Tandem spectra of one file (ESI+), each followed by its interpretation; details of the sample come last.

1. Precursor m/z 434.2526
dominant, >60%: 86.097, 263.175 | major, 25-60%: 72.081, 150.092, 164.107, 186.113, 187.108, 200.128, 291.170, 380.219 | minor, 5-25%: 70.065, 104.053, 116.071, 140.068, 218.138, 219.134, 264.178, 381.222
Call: Small ions: 116.071 C5H10NO2+, 86.097 C5H12N+, 72.081 C4H10N+, 70.065 C4H8N+. It comes off at 70 s.

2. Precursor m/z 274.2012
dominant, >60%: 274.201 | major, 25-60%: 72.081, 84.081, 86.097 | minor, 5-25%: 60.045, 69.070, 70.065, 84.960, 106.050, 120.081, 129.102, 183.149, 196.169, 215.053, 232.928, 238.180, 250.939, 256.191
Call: Ion C14H28NO4+, likely [M+H]+ of C14H27NO4; structure open. It comes off at 74 s.
Peak formulas, by exact mass: 60.045: C2H6NO+; 69.070: C5H9+; 70.065: C4H8N+; 72.081: C4H10N+; 84.081: C5H10N+; 86.097: C5H12N+; 106.050: C3H8NO3+; 196.169: C12H22NO+ loss of C2H6O3; 238.180: C14H24NO2+ loss of 2 H2O; 256.191: C14H26NO3+ loss of H2O; 274.201: C14H28NO4+ precursor

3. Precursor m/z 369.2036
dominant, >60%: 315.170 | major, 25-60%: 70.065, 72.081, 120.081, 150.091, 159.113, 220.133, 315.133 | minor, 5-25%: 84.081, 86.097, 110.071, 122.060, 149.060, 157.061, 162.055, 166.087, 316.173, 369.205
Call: Small ions: 86.097 C5H12N+, 84.081 C5H10N+, 72.081 C4H10N+, 70.065 C4H8N+. It comes off at 70 s.

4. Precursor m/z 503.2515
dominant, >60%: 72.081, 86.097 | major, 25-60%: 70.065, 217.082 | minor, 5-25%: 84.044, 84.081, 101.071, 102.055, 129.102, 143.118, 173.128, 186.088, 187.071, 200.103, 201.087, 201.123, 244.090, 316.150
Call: Small ions: 102.055 C4H8NO2+, 101.071 C4H9N2O+, 86.097 C5H12N+, 84.081 C5H10N+, 84.044 C4H6NO+, 72.081 C4H10N+, 70.065 C4H8N+. It comes off at 76 s.

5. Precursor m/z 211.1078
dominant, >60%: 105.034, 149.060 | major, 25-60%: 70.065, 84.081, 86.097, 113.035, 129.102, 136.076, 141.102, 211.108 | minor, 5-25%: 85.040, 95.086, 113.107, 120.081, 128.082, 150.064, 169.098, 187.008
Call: Best ion formula, uncertain: C10H15N2O3+. It comes off at 74 s.
Peak formulas, by exact mass: 70.065: C4H8N+; 84.081: C5H10N+; 85.040: C3H5N2O+; 86.097: C5H12N+; 95.086: C7H11+; 105.034: C7H5O+; 113.035: C4H5N2O2+ loss of C6H10O; 113.107: C6H13N2+ loss of C4H2O3; 136.076: C8H10NO+ loss of C2H5NO2; 141.102: C7H13N2O+ loss of C3H2O2; 149.060: C9H9O2+ loss of CH6N2O; 169.098: C8H13N2O2+ loss of C2H2O; 211.108: C10H15N2O3+ precursor

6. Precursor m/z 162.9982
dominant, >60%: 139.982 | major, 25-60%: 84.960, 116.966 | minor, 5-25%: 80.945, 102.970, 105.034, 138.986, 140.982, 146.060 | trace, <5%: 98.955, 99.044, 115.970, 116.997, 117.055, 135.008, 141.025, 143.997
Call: Reads as inorganic or metal-containing ion. A better scan would help confirm this. It comes off at 75 s.

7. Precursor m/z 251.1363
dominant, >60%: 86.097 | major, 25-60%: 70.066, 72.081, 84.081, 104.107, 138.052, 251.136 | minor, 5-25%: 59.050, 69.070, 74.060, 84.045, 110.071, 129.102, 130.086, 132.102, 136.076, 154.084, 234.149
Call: Ion C11H20N2NaO3+, likely [M+Na]+ of C11H20N2O3; structure open. Class: Carboxylic acids and derivatives. A better scan would help confirm this. It comes off at 61 s.
Peak formulas, by exact mass: 59.050: C3H7O+; 69.070: C5H9+; 70.066: C4H8N+; 72.081: C4H10N+; 74.060: C3H8NO+; 84.045: C4H6NO+; 84.081: C5H10N+; 86.097: C5H12N+; 104.107: C5H14NO+; 130.086: C6H12NO2+; 132.102: C6H14NO2+; 136.076: C8H10NO+; 138.052: C5H9NNaO2+; 154.084: C6H13NNaO2+ loss of C5H7NO; 251.136: C11H20N2NaO3+ precursor

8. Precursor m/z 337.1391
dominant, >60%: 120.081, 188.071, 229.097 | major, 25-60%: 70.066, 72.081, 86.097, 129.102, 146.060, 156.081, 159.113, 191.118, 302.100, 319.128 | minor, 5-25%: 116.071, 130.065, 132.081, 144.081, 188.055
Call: Ion C16H21N2O6+, likely [M+H]+ of C16H20N2O6; structure open. Class: Carboxylic acids and derivatives. A better scan would help confirm this. It comes off at 60 s.
Peak formulas, by exact mass: 70.066: C4H8N+; 72.081: C4H10N+; 86.097: C5H12N+; 116.071: C5H10NO2+; 130.065: C9H8N+; 132.081: C9H10N+; 144.081: C10H10N+; 146.060: C9H8NO+; 156.081: C11H10N+; 159.113: C7H15N2O2+; 188.055: C7H10NO5+; 188.071: C11H10NO2+; 191.118: C11H15N2O+; 229.097: C13H13N2O2+; 302.100: C16H16NO5+ loss of H2O + NH3; 319.128: C16H19N2O5+ loss of H2O

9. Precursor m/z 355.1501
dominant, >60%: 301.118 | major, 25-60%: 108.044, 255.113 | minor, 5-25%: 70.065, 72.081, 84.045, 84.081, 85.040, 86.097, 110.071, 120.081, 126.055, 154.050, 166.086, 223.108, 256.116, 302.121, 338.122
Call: Ion C16H23N2O7+, likely [M+H]+ of C16H22N2O7; structure open. A better scan would help confirm this. It comes off at 67 s.
Peak formulas, by exact mass: 70.065: C4H8N+; 72.081: C4H10N+; 84.045: C4H6NO+; 84.081: C5H10N+; 85.040: C3H5N2O+; 86.097: C5H12N+; 108.044: C6H6NO+; 126.055: C6H8NO2+; 154.050: C7H8NO3+; 166.086: C9H12NO2+; 223.108: C11H15N2O3+; 255.113: C15H15N2O2+; 301.118: C16H17N2O4+ loss of 3 H2O; 338.122: C16H20NO7+ loss of NH3

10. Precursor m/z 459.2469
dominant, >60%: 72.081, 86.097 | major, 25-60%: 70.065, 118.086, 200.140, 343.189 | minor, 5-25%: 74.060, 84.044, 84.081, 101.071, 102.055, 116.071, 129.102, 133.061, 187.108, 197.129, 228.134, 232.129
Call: Ranked ion formulas (unconfirmed): C25H35N2O6+ 0.11. Small ions: 118.086 C5H12NO2+, 116.071 C5H10NO2+, 102.055 C4H8NO2+, 101.071 C4H9N2O+, 86.097 C5H12N+, 84.081 C5H10N+, 84.044 C4H6NO+, 74.060 C3H8NO+, 72.081 C4H10N+, 70.065 C4H8N+. It comes off at 60 s.

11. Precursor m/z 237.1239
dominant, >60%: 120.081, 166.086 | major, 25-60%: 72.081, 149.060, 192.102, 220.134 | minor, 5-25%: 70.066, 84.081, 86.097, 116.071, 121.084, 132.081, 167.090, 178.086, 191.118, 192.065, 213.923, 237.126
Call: Ion C12H17N2O3+, likely [M+H]+ of C12H16N2O3; structure open. A better scan would help confirm this. It comes off at 64 s.
Peak formulas, by exact mass: 70.066: C4H8N+; 72.081: C4H10N+; 84.081: C5H10N+; 86.097: C5H12N+; 116.071: C5H10NO2+; 132.081: C9H10N+; 149.060: C9H9O2+ loss of C3H8N2O; 166.086: C9H12NO2+ loss of C3H5NO; 178.086: C10H12NO2+ loss of C2H5NO; 191.118: C11H15N2O+ loss of CH2O2; 192.065: C10H10NO3+ loss of C2H7N; 192.102: C11H14NO2+ loss of CH3NO; 237.126: C12H17N2O3+ precursor

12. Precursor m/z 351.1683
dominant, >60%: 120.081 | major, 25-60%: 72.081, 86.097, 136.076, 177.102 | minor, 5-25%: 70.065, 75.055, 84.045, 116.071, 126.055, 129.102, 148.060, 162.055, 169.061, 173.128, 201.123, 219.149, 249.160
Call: [M+H]+ of C16H22N4O5; a weak lead is Gly-Gln-Phe, NCC(=O)NC(CCC(N)=O)C(=O)NC(Cc1ccccc1)C(=O)O or something close to it. Class: Carboxylic acids and derivatives. It comes off at 60 s.
Peak formulas, by exact mass: 70.065: C4H8N+; 72.081: C4H10N+; 75.055: C2H7N2O+; 84.045: C4H6NO+; 86.097: C5H12N+; 116.071: C5H10NO2+; 126.055: C6H8NO2+; 136.076: C8H10NO+; 148.060: C5H10NO4+; 162.055: C9H8NO2+; 169.061: C7H9N2O3+; 173.128: C8H17N2O2+; 177.102: C10H13N2O+; 201.123: C9H17N2O3+; 219.149: C13H19N2O+; 249.160: C14H21N2O2+
Ranked candidates for C16H22N4O5 [M+H]+: Gly-Gln-Phe, NCC(=O)NC(CCC(N)=O)C(=O)NC(Cc1ccccc1)C(=O)O, p=0.41; Gly-Phe-Gln, NCC(=O)NC(Cc1ccccc1)C(=O)NC(CCC(N)=O)C(=O)O, p=0.04; something else, p=0.55

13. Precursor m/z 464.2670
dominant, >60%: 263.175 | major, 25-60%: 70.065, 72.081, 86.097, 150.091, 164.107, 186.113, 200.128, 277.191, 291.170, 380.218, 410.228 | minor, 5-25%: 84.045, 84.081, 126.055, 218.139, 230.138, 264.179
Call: Small ions: 86.097 C5H12N+, 84.081 C5H10N+, 84.045 C4H6NO+, 72.081 C4H10N+, 70.065 C4H8N+. It comes off at 65 s.

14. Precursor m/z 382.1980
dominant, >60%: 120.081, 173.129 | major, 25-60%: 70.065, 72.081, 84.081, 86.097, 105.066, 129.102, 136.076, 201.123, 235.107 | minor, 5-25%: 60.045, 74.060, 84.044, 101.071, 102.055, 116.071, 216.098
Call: Best ion formula, uncertain: C18H28N3O6+. A better scan would help confirm this. It comes off at 64 s.
Peak formulas, by exact mass: 60.045: C2H6NO+; 70.065: C4H8N+; 72.081: C4H10N+; 74.060: C3H8NO+; 84.044: C4H6NO+; 84.081: C5H10N+; 86.097: C5H12N+; 101.071: C4H9N2O+; 102.055: C4H8NO2+; 105.066: C3H9N2O2+; 116.071: C5H10NO2+; 136.076: C8H10NO+; 173.129: C8H17N2O2+; 201.123: C9H17N2O3+; 216.098: C8H14N3O4+; 235.107: C12H15N2O3+
Ranked candidates for C18H27N3O6 [M+H]+: Thr-Val-Tyr, CC(C)C(NC(=O)C(N)C(C)O)C(=O)NC(Cc1ccc(O)cc1)C(=O)O, p=0.13; Val-Thr-Tyr, CC(C)C(N)C(=O)NC(C(=O)NC(Cc1ccc(O)cc1)C(=O)O)C(C)O, p=0.03; Ser-Ile-Tyr, CCC(C)C(NC(=O)C(N)CO)C(=O)NC(Cc1ccc(O)cc1)C(=O)O, p=0.03; something else, p=0.81

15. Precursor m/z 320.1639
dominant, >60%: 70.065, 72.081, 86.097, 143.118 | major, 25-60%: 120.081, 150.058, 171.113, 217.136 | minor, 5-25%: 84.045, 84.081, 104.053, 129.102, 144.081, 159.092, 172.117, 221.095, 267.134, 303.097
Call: Ion C13H26N3O4S+, likely [M+H]+ of C13H25N3O4S; structure open. It comes off at 66 s.
Peak formulas, by exact mass: 70.065: C4H8N+; 72.081: C4H10N+; 84.045: C4H6NO+; 84.081: C5H10N+; 86.097: C5H12N+; 104.053: C4H10NS+; 143.118: C7H15N2O+; 144.081: C10H10N+; 150.058: C5H12NO2S+; 159.092: C10H11N2+; 171.113: C8H15N2O2+; 172.117: C9H18NS+; 217.136: C10H21N2OS+; 221.095: C8H17N2O3S+ loss of C5H9NO
Ranked candidates for C13H25N3O4S [M+H]+: Val-Ala-Met, CSCCC(NC(=O)C(C)NC(=O)C(N)C(C)C)C(=O)O, p=0.28; something else, p=0.72

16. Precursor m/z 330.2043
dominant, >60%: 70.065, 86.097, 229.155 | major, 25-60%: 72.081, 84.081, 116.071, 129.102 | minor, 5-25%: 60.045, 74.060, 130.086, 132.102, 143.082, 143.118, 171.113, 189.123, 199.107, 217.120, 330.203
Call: Ion C15H28N3O5+, likely [M+H]+ of C15H27N3O5; structure open. A better scan would help confirm this. It comes off at 76 s.
Peak formulas, by exact mass: 60.045: C2H6NO+; 70.065: C4H8N+; 72.081: C4H10N+; 74.060: C3H8NO+; 84.081: C5H10N+; 86.097: C5H12N+; 116.071: C5H10NO2+; 130.086: C6H12NO2+; 132.102: C6H14NO2+; 143.082: C6H11N2O2+; 143.118: C7H15N2O+; 171.113: C8H15N2O2+; 189.123: C8H17N2O3+; 199.107: C9H15N2O3+; 217.120: C9H17N2O4+; 229.155: C11H21N2O3+; 330.203: C15H28N3O5+ precursor
Ranked candidates for C15H27N3O5 [M+H]+: Thr-Pro-Ile, CCC(C)C(NC(=O)C1CCCN1C(=O)C(N)C(C)O)C(=O)O, p=0.11; Thr-Pro-Leu, CC(C)CC(NC(=O)C1CCCN1C(=O)C(N)C(C)O)C(=O)O, p=0.03; something else, p=0.86

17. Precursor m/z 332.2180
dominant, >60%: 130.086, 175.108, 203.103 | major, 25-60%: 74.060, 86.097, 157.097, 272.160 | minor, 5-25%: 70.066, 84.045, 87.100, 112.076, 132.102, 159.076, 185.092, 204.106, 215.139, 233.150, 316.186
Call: Best ion formula, uncertain: C15H30N3O5+. It comes off at 68 s.
Peak formulas, by exact mass: 70.066: C4H8N+; 74.060: C3H8NO+; 84.045: C4H6NO+; 86.097: C5H12N+; 112.076: C6H10NO+; 130.086: C6H12NO2+; 132.102: C6H14NO2+; 157.097: C7H13N2O2+; 159.076: C6H11N2O3+; 175.108: C7H15N2O3+; 185.092: C8H13N2O3+; 203.103: C8H15N2O4+; 215.139: C10H19N2O3+; 233.150: C10H21N2O4+ loss of C5H9NO; 272.160: C12H22N3O4+ loss of C3H8O; 316.186: C14H26N3O5+ loss of CH4

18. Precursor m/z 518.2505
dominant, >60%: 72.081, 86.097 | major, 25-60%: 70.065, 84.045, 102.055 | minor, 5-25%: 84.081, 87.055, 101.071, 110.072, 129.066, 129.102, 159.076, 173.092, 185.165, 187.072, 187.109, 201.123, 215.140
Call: Small ions: 102.055 C4H8NO2+, 101.071 C4H9N2O+, 87.055 C3H7N2O+, 86.097 C5H12N+, 84.081 C5H10N+, 84.045 C4H6NO+, 72.081 C4H10N+, 70.065 C4H8N+. It comes off at 73 s.

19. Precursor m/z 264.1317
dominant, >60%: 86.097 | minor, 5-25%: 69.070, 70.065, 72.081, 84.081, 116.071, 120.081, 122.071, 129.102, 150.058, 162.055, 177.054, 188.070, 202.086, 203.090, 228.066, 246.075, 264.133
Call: Small ions: 116.071 C5H10NO2+, 86.097 C5H12N+, 84.081 C5H10N+, 72.081 C4H10N+, 70.065 C4H8N+, 69.070 C5H9+. It comes off at 74 s.

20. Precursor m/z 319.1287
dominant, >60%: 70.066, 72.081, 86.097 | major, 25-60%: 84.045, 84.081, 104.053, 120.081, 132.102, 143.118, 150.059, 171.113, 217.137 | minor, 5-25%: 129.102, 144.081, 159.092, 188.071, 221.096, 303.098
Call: Best ion formula, uncertain: C16H19N2O5+. The call may need more than this one scan. It comes off at 68 s.
Peak formulas, by exact mass: 70.066: C4H8N+; 72.081: C4H10N+; 84.045: C4H6NO+; 84.081: C5H10N+; 86.097: C5H12N+; 132.102: C6H14NO2+; 144.081: C10H10N+; 159.092: C10H11N2+; 171.113: C8H15N2O2+; 188.071: C11H10NO2+; 303.098: C15H15N2O5+ loss of CH4

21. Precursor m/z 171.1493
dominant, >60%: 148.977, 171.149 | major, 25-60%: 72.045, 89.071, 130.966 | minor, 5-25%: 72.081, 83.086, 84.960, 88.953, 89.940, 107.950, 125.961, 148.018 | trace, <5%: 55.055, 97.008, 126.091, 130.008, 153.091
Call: Best ion formula, uncertain: C9H19N2O+. Much of the strong signal is not assigned to this ion. It comes off at 62 s.

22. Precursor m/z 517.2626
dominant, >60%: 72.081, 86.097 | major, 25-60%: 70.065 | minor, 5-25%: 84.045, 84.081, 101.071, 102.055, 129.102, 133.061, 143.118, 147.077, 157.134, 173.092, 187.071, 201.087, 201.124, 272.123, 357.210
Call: Small ions: 102.055 C4H8NO2+, 101.071 C4H9N2O+, 86.097 C5H12N+, 84.081 C5H10N+, 84.045 C4H6NO+, 72.081 C4H10N+, 70.065 C4H8N+. It comes off at 61 s.

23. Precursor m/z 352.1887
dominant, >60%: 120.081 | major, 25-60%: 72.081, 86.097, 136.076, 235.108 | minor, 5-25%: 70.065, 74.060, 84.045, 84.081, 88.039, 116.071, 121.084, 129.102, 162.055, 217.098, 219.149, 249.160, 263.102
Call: Ion C17H26N3O5+, likely [M+H]+ of C17H25N3O5; structure open. A better scan would help confirm this. It comes off at 71 s.
Peak formulas, by exact mass: 70.065: C4H8N+; 72.081: C4H10N+; 74.060: C3H8NO+; 84.045: C4H6NO+; 84.081: C5H10N+; 86.097: C5H12N+; 88.039: C3H6NO2+; 116.071: C5H10NO2+; 136.076: C8H10NO+; 162.055: C9H8NO2+; 217.098: C12H13N2O2+; 219.149: C13H19N2O+; 235.108: C12H15N2O3+; 249.160: C14H21N2O2+; 263.102: C13H15N2O4+ loss of C4H11NO

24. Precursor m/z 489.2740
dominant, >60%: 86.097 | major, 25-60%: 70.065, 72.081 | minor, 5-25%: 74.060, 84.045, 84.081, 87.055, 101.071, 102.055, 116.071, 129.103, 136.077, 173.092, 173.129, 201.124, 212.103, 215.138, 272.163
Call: Ranked ion formulas (unconfirmed): C30H37N2O4+ 0.11. Small ions: 136.077 C8H10NO+, 116.071 C5H10NO2+, 102.055 C4H8NO2+, 101.071 C4H9N2O+, 87.055 C3H7N2O+, 86.097 C5H12N+, 84.081 C5H10N+, 84.045 C4H6NO+, 74.060 C3H8NO+, 72.081 C4H10N+, 70.065 C4H8N+. It comes off at 67 s.

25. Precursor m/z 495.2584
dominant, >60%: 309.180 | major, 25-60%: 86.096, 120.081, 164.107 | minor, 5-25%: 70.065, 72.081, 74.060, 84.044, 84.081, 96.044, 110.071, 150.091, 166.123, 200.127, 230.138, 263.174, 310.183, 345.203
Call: Small ions: 86.096 C5H12N+, 84.081 C5H10N+, 84.044 C4H6NO+, 74.060 C3H8NO+, 72.081 C4H10N+, 70.065 C4H8N+. It comes off at 67 s.

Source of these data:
Organism or sample type: Mus musculus
Instrument: Q Exactive
Sample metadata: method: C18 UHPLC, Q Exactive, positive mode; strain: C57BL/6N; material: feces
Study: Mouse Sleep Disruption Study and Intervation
